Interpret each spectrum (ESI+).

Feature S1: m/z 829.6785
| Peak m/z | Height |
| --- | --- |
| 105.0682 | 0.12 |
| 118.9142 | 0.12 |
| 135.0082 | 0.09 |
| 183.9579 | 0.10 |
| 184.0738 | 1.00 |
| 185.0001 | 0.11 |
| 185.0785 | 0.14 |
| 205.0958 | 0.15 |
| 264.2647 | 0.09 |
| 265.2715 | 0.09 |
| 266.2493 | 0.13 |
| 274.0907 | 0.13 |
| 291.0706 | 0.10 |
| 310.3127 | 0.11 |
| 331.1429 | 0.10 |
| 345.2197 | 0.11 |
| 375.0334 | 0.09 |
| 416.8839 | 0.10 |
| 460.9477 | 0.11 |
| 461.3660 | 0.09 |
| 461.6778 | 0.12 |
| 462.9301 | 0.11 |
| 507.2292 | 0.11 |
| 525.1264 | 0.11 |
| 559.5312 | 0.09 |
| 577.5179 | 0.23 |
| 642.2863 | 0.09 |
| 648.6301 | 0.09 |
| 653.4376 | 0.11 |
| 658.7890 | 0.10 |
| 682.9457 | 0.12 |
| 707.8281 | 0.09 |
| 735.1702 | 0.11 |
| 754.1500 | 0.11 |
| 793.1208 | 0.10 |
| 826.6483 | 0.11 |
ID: Tentative composition C47H94N2O7P+. A better scan would help confirm this. Observed at 435 s.

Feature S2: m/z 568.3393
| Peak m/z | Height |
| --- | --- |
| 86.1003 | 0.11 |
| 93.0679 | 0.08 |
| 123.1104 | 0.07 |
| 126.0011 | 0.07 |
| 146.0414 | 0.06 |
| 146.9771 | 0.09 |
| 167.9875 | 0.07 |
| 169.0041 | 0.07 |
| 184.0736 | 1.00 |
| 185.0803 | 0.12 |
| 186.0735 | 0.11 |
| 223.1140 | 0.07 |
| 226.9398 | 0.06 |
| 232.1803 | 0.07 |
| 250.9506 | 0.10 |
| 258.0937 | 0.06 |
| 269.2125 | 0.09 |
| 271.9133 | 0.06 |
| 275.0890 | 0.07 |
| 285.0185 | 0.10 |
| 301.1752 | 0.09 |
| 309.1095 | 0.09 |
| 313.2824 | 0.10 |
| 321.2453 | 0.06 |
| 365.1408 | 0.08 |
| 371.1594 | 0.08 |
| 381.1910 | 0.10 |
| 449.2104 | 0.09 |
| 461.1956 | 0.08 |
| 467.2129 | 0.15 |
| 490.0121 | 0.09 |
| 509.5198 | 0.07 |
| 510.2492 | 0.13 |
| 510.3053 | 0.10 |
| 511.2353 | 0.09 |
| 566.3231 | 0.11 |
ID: Tentative composition C30H51NO7P+. Class: Glycerophospholipids. Observed at 388 s.
Assigned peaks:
- 371.1594 C18H28O6P+
- 309.1095 C12H22O7P+
- 301.1752 C12H30O6P+
- 269.2125 C16H29O3+
- 258.0937 C18H12NO+
- 185.0803 C9H13O4+
- 184.0736 C5H15NO4P+
- 169.0041 C7H6O3P+

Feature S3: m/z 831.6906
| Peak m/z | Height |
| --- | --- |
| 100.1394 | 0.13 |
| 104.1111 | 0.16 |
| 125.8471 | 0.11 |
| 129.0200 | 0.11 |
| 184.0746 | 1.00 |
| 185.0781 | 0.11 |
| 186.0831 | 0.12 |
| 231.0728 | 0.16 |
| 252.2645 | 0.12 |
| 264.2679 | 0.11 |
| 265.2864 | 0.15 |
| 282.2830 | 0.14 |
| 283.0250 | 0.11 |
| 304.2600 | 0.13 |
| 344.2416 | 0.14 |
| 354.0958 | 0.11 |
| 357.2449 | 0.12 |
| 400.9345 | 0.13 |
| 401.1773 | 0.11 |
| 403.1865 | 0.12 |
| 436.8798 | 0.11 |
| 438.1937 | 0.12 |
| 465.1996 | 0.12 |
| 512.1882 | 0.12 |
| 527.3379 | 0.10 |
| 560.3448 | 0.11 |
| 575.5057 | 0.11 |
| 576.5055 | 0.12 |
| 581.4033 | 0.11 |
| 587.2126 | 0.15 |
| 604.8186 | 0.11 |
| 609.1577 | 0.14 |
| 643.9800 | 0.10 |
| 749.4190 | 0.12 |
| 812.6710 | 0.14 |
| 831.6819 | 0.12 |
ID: Tentative composition C47H96N2O7P+. A better scan would help confirm this. Observed at 454 s.

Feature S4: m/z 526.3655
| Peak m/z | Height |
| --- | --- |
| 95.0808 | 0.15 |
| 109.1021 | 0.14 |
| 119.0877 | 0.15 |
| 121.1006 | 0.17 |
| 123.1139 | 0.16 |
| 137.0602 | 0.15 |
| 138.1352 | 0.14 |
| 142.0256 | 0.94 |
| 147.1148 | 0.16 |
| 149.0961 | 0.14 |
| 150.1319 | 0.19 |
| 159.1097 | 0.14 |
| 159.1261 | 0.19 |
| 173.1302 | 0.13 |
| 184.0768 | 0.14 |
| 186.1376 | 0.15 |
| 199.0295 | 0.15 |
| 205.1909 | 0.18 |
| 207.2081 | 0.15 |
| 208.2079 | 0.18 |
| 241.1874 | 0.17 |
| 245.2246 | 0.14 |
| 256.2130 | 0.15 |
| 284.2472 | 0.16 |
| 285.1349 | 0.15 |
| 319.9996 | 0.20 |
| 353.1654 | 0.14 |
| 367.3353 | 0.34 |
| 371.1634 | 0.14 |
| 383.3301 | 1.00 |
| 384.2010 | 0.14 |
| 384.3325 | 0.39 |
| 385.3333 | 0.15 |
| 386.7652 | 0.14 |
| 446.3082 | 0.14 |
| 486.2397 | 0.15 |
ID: Small ions: 109.1021 C8H13+. No formula scored well. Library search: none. Observed at 420 s.

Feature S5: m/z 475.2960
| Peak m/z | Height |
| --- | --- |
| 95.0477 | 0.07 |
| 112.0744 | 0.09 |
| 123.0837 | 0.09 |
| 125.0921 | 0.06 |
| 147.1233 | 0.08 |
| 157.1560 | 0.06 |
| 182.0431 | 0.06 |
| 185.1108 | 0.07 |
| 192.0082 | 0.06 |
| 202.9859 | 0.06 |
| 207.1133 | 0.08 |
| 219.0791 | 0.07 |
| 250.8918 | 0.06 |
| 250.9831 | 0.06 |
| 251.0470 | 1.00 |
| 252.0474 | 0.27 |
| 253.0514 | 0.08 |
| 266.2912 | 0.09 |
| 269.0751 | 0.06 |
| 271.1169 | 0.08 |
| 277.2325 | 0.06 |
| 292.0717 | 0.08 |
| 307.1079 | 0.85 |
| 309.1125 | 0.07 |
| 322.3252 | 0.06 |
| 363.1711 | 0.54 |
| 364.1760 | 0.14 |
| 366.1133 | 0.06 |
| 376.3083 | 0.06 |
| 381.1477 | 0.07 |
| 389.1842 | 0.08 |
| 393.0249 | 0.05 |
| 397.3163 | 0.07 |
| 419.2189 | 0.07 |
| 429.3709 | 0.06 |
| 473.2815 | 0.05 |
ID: Tentative composition C28H44O4P+. A better scan would help confirm this. Observed at 494 s.
Candidates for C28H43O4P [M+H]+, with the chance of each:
- CC(C)(C)CC(C)(C)c1ccc(OP(=O)(O)Oc2ccc(C(C)(C)CC(C)(C)C)cc2)cc1, p=15%
- bis(4-tert-butylphenyl) 2-ethylhexyl phosphate, CCCCC(CC)COP(=O)(Oc1ccc(C(C)(C)C)cc1)Oc1ccc(C(C)(C)C)cc1, p=13%
- not listed, p=72%
Assigned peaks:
- 363.1711 C20H28O4P+
- 307.1079 C16H20O4P+
- 251.0470 C12H12O4P+
- 207.1133 C9H20O3P+

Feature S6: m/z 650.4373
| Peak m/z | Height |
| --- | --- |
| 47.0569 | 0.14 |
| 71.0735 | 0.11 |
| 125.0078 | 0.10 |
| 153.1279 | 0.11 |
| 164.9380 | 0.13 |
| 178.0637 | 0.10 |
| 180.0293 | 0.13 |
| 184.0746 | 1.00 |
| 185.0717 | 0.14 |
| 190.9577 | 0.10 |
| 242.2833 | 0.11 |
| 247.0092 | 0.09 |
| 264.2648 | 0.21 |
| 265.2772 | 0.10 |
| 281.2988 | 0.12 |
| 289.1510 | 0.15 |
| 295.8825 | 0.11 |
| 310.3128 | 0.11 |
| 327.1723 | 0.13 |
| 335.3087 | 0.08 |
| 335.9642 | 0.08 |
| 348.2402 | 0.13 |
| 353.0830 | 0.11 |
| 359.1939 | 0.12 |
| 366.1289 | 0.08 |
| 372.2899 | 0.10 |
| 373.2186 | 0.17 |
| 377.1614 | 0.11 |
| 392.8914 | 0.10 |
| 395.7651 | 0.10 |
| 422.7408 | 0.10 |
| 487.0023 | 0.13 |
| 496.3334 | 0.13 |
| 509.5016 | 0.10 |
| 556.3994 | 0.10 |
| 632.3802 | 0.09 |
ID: Tentatively the lipid PC 25:1;O (C33H64NO9P, [M+H]+). A better scan would help confirm this. Observed at 470 s.
Assigned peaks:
- 556.3994 C27H59NO8P+ (loss of C6H6O)
- 366.1289 C14H25NO8P+
- 348.2402 C17H34NO6+
- 310.3128 C20H40NO+
- 242.2833 C16H36N+
- 190.9577 CH4O9P+
- 180.0293 C8H6NO4+
- 153.1279 C10H17O+
- 125.0078 C2H5O6+

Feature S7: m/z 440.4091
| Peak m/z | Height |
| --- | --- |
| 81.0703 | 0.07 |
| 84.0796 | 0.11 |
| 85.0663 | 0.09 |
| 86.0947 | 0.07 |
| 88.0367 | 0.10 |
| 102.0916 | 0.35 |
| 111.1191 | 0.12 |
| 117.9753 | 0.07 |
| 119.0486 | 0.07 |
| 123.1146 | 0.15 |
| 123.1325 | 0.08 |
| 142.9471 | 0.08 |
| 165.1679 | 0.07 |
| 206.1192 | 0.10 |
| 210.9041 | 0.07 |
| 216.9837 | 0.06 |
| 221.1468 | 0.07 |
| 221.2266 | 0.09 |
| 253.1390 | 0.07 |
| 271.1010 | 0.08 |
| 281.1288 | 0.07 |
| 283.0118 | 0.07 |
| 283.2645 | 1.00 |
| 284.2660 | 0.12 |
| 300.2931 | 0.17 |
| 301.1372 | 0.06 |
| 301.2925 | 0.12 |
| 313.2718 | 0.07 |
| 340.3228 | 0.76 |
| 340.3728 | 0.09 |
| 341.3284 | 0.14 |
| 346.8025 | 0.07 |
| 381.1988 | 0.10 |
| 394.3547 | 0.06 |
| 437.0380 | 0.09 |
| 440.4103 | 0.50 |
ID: Tentative composition C27H54NO3+. Observed at 462 s.
Assigned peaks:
- 440.4103 C27H54NO3+ (precursor)
- 340.3228 C21H42NO2+
- 313.2718 C19H37O3+
- 283.2645 C18H35O2+
- 221.2266 C16H29+
- 119.0486 C8H7O+
- 102.0916 C5H12NO+
- 84.0796 C5H10N+
- 81.0703 C6H9+

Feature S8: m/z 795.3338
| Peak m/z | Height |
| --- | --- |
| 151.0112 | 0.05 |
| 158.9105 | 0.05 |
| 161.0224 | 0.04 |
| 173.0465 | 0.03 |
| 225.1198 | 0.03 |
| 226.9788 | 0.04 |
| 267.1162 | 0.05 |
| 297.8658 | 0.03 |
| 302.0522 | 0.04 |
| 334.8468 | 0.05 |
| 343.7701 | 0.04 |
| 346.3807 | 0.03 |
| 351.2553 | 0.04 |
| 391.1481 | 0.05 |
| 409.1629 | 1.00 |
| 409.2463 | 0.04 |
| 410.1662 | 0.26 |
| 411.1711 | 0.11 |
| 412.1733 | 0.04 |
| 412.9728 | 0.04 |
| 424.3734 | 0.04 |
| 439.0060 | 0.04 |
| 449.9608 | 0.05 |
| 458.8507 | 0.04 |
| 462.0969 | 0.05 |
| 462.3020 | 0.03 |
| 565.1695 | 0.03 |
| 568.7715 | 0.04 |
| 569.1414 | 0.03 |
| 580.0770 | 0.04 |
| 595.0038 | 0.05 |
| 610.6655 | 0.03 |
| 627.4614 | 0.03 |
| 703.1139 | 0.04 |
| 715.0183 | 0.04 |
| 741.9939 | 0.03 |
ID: Tentative composition C44H52NaO12+. This ion alone may not settle the call. Observed at 338 s.
Assigned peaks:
- 409.2463 C19H37O9+
- 161.0224 C9H5O3+

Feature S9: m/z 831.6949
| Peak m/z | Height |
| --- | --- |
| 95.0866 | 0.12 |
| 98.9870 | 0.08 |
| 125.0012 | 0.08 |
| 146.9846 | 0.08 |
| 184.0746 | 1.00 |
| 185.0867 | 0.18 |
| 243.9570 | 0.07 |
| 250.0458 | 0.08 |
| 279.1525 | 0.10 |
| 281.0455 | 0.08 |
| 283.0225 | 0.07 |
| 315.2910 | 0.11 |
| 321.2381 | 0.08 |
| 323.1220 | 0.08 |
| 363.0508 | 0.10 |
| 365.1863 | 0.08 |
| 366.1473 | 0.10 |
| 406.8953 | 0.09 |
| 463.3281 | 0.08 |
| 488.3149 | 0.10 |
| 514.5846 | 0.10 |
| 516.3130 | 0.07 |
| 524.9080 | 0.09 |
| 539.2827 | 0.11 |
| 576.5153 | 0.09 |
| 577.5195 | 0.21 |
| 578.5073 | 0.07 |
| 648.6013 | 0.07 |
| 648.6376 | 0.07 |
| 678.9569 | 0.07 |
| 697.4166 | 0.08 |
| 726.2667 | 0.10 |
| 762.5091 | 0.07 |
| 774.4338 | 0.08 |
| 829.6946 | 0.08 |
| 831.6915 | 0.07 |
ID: Tentatively the lipid SM 42:0;O4 (C47H97N2O8P, [M+H-H2O]+). Observed at 428 s.
Assigned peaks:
- 831.6915 C47H96N2O7P+ (precursor)
- 648.6013 C38H83NO4P+
- 463.3281 C23H48N2O5P+
- 250.0458 C8H13NO6P+
- 146.9846 C4H4O4P+
- 125.0012 C2H6O4P+
- 95.0866 C7H11+

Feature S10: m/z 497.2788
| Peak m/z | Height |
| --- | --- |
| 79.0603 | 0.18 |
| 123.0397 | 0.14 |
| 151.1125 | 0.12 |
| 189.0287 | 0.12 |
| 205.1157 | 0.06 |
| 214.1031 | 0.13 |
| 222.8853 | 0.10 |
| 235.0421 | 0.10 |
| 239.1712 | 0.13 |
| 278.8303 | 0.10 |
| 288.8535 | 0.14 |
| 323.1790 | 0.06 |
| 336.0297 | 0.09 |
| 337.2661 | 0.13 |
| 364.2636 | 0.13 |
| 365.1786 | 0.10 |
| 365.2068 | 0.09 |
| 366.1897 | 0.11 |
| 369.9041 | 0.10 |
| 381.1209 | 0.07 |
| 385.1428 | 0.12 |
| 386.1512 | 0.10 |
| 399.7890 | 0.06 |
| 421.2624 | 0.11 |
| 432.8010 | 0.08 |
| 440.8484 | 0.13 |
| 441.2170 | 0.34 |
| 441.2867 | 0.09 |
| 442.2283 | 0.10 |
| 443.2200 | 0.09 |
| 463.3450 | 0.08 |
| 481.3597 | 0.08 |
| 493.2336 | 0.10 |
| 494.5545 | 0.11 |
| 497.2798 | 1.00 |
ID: Tentative composition C28H43NaO4P+. This ion alone may not settle the call. Observed at 496 s.

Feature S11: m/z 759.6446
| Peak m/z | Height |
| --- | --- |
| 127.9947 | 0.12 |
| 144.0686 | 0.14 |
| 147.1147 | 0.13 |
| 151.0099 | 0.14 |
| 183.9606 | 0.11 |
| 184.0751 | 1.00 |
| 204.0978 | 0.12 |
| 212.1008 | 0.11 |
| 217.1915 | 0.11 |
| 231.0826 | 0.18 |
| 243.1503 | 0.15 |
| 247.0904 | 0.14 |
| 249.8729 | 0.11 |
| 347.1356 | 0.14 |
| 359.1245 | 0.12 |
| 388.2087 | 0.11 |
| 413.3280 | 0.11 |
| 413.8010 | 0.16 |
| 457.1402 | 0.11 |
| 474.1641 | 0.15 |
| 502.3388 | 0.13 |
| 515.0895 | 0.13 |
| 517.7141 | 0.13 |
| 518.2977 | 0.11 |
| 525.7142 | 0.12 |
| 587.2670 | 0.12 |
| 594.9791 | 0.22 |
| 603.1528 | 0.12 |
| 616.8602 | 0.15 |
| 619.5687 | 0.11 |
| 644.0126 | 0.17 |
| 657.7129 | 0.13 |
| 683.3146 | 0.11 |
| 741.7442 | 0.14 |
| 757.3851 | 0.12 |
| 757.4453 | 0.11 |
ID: Tentative composition C43H88N2O6P+. A better scan would help confirm this. Observed at 422 s.

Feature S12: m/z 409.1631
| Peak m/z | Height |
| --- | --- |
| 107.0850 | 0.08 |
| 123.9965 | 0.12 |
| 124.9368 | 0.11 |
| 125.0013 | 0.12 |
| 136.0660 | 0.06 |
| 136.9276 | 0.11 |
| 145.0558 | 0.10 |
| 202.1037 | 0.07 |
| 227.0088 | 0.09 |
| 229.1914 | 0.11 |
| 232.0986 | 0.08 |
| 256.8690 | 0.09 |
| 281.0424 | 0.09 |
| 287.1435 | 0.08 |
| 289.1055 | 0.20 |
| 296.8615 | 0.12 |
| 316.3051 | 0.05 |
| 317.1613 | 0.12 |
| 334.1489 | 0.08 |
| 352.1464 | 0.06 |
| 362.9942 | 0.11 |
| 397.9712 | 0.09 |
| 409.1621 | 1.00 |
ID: Tentative composition C22H26NaO6+. A better scan would help confirm this. Observed at 336 s.

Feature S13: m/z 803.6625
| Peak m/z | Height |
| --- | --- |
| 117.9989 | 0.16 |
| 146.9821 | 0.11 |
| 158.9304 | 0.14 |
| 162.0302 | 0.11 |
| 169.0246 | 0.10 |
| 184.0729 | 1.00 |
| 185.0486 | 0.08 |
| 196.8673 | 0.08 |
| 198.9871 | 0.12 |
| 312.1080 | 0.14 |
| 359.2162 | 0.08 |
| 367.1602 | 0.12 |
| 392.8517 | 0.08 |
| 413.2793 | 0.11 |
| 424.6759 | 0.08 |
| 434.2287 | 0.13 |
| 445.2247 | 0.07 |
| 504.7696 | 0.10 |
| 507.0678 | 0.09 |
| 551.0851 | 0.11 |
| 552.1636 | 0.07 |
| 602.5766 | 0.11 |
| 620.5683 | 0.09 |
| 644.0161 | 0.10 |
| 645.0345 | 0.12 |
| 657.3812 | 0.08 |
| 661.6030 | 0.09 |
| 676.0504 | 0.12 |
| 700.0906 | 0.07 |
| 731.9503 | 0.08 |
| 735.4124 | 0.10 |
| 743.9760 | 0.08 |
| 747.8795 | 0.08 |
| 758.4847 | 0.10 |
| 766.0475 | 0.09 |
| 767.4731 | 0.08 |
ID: Tentative composition C45H92N2O7P+. Observed at 399 s.
Assigned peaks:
- 434.2287 C20H37NO7P+
- 184.0729 C5H15NO4P+
- 169.0246 C6H5N2O4+
- 162.0302 C5H9NO3P+

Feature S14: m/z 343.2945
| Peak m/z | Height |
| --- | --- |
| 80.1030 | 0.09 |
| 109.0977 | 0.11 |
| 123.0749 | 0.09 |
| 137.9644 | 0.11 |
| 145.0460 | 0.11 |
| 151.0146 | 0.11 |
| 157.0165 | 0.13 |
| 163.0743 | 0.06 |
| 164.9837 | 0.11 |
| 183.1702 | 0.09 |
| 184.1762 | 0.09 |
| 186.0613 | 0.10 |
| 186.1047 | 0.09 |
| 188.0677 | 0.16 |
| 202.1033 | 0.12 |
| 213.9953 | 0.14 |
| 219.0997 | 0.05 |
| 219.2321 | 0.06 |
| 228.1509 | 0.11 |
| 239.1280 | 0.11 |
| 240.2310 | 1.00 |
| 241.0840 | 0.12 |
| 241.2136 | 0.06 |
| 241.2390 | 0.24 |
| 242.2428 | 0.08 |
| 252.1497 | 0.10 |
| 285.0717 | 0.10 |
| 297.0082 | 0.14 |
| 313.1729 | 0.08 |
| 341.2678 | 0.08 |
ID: Tentative composition C19H39N2O3+. Observed at 326 s.

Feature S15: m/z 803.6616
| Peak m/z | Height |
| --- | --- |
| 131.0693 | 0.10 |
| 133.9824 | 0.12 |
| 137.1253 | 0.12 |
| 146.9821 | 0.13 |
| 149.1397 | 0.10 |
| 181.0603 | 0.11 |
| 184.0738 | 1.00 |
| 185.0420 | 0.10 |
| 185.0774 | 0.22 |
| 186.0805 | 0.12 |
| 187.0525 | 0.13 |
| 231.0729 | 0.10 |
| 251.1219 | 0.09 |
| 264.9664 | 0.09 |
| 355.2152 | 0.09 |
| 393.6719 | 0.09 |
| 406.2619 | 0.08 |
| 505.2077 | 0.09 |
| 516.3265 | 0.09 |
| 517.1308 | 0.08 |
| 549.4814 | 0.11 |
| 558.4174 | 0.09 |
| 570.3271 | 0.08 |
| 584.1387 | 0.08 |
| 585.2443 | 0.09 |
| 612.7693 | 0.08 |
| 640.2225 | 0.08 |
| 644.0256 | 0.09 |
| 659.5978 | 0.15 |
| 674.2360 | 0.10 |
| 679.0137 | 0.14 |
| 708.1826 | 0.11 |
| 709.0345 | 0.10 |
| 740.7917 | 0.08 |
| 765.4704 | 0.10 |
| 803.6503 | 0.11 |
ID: Probably SM 40:1;O3, C45H91N2O7P, as [M+H]+. A better scan would help confirm this. Observed at 425 s.
Assigned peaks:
- 231.0729 C5H16N2O6P+
- 187.0525 C8H12O3P+
- 184.0738 C5H15NO4P+
- 181.0603 C8H9N2O3+
- 131.0693 C6H11O3+

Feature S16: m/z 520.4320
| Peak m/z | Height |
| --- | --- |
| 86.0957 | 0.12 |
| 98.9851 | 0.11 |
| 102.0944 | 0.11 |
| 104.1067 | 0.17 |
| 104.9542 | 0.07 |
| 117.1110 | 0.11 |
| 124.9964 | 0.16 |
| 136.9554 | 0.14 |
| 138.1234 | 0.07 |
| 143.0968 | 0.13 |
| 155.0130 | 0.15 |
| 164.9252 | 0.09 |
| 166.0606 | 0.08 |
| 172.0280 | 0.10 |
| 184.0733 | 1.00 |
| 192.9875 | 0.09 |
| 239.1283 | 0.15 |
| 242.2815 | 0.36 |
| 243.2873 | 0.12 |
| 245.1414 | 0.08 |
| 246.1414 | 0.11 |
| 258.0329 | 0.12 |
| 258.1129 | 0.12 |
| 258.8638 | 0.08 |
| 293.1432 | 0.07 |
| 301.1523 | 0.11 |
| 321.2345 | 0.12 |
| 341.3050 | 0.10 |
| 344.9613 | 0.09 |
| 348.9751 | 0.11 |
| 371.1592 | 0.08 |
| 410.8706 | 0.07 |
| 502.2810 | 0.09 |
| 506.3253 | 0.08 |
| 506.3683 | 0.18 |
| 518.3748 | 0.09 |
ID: Small ions: 104.1067 C5H14NO+, 86.0957 C5H12N+. Commonly read as 104.1067 (choline), though other structures fit. No formula scored well. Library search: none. Observed at 443 s.

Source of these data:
Organism listed for the study: Homo sapiens
Instrument: maXis
Preparation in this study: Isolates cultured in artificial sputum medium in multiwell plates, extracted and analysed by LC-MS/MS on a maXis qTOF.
Medium: artificial sputum medium
Material: culture
Title: CF Strains ASM Media
MassIVE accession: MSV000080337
